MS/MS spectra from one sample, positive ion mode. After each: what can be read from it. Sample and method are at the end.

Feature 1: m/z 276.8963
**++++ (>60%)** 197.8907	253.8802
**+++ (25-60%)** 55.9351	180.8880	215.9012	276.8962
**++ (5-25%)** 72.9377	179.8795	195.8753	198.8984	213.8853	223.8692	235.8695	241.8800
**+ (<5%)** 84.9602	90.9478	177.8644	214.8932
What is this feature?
Likely inorganic or metal-containing ion. Estimated probability 0.80. RT 0.3 min.

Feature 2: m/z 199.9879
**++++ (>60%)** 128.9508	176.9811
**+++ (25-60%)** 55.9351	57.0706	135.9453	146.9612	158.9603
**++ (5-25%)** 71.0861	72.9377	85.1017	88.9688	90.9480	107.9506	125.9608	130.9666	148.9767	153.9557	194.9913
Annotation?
Likely inorganic or metal-containing ion. Estimated probability 0.80. RT 0.3 min.

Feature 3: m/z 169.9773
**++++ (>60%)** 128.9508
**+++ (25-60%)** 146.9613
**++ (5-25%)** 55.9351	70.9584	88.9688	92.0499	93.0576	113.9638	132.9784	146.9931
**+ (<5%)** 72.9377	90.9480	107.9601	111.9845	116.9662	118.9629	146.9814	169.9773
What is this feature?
Likely inorganic or metal-containing ion. Estimated probability 0.80. RT 0.3 min.

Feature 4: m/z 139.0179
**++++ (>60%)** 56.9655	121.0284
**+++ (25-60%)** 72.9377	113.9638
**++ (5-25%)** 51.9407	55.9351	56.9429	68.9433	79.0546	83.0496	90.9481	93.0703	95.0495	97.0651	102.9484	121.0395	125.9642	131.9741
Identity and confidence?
Likely inorganic or metal-containing ion. This scan alone may not settle the call. Estimated probability 0.78. RT 0.3 min.

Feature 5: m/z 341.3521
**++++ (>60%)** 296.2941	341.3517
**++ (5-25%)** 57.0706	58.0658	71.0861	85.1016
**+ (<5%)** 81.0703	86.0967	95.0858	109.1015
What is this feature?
Mass differences fit C2H7N to 296.2941. Fragment formulas: 85.1016 C6H13+, 71.0861 C5H11+, 58.0658 C3H8N+, 57.0706 C4H9+. Composition C21H45N2O+; not identified further. RT 0.3 min.

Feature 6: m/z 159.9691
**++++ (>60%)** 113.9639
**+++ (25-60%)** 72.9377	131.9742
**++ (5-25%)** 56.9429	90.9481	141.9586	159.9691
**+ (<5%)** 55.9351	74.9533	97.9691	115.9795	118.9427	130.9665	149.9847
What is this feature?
Likely inorganic or metal-containing ion. Estimated probability 0.80. RT 0.3 min.

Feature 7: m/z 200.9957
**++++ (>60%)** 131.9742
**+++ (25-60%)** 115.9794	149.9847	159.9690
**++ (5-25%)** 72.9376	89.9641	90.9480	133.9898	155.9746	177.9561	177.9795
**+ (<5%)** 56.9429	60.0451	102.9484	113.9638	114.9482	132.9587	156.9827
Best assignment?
Likely inorganic or metal-containing ion. Estimated probability 0.80. RT 0.3 min.

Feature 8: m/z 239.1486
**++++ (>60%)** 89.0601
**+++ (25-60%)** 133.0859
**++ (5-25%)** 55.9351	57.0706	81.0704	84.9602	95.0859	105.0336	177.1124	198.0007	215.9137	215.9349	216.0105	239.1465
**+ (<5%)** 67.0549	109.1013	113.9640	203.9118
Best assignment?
Assigned ions: 133.0859 C6H13O3+, 89.0601 C4H9O2+. Likely pentaethylene glycol, OCCOCCOCCOCCOCCO (C10H22O6, [M+H]+). Likely class: Organooxygen compounds. Estimated probability 0.79. RT 0.3 min.
Ranked candidates for C10H22O6 [M+H]+: 0.79 pentaethylene glycol, OCCOCCOCCOCCOCCO; 0.21 none of these

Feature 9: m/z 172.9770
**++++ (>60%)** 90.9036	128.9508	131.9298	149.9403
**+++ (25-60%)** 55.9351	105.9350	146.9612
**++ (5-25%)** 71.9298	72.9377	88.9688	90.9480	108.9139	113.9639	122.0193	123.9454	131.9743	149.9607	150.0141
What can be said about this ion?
Likely inorganic or metal-containing ion. Estimated probability 0.80. RT 0.3 min.

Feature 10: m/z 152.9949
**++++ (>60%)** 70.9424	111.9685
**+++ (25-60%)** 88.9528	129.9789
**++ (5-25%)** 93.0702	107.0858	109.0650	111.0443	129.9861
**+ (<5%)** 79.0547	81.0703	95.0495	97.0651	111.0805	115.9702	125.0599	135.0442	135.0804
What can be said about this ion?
No confident match or formula. RT 0.4 min.

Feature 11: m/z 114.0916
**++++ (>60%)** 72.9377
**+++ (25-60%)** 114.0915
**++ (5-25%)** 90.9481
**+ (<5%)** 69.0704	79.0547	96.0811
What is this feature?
Best ion formula, uncertain: C6H12NO+. Some main peaks are unassigned, so the spectrum may be mixed. RT 0.4 min.

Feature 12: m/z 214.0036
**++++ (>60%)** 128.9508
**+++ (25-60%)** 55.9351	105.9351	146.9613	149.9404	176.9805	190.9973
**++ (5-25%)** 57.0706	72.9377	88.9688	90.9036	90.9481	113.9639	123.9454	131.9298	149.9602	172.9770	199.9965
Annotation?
Likely inorganic or metal-containing ion. Estimated probability 0.80. RT 0.4 min.

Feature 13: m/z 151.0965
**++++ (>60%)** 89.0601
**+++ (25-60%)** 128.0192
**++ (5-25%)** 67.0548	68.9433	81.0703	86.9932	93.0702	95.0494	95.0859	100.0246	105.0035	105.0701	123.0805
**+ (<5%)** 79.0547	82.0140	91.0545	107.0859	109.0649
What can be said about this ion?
Likely Triethylene glycol, OCCOCCOCCO (C6H14O4, [M+H]+). Likely class: Organooxygen compounds. Estimated probability 0.78. RT 0.4 min.
Ranked candidates for C6H14O4 [M+H]+: 0.78 Triethylene glycol, OCCOCCOCCO; 0.22 none of these

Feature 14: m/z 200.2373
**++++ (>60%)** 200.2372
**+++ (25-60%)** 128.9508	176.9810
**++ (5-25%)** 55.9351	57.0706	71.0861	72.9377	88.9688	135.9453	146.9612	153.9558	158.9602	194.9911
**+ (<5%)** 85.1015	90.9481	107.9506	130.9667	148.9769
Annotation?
Best ion formula, uncertain: C13H30N+. This scan alone may not settle the call. RT 0.4 min.

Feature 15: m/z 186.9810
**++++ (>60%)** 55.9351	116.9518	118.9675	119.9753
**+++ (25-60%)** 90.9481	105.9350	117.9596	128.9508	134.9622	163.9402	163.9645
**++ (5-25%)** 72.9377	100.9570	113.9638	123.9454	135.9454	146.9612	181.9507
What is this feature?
Likely inorganic or metal-containing ion. Estimated probability 0.80. RT 0.4 min.

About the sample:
Instrument: Q Exactive
Run type: standard
Method: polar C18, positive mode, Q Exactive
Study: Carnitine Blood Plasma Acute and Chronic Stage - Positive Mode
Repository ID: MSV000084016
